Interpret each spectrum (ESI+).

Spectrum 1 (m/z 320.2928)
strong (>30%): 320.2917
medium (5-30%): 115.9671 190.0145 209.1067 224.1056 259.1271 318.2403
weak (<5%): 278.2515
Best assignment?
Best ion formula, uncertain: C19H39NNaO+. This ion alone may not settle the call. Retention 11.0 min.

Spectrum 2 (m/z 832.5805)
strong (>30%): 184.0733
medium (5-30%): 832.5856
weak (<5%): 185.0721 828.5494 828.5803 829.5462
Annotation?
Best ion formula, uncertain: C46H84NNaO8P+. This ion alone may not settle the call. Retention 11.2 min.

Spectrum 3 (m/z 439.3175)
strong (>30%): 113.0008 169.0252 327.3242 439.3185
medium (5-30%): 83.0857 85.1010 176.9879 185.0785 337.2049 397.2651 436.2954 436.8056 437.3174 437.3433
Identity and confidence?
Best ion formula, uncertain: C22H48O6P+. A better scan would help confirm this. Retention 11.3 min.

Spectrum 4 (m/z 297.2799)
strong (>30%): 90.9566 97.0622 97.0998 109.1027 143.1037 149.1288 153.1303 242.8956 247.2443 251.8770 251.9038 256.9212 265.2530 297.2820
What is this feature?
Precursor loses CH4O to 265.2530. Retention 11.7 min.

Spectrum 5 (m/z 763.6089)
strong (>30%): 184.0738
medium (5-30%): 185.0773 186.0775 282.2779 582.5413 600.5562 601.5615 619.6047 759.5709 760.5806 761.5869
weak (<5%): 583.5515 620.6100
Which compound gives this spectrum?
Tentatively the lipid PC 34:0 (C42H84NO8P, [M+H]+). What was isolated is the M+1 isotope of that ion. Retention 12.4 min.

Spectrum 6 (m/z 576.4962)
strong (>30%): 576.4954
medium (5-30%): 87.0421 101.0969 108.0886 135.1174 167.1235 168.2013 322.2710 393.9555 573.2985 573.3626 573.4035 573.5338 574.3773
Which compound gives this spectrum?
Ion formula C34H67NNaO4+; adduct and structure open. This ion alone may not settle the call. Retention 13.1 min.

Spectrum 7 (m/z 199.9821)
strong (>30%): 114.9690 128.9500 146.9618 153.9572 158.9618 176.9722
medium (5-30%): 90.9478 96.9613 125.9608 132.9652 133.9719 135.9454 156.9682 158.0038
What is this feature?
Likely inorganic or metal-containing ion. Retention 15.0 min.

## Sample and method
Source: Mus musculus
Instrument: maXis
Material: small intestine
Treatment: Streptococcus with saline
Title: CalTech murine model autism study
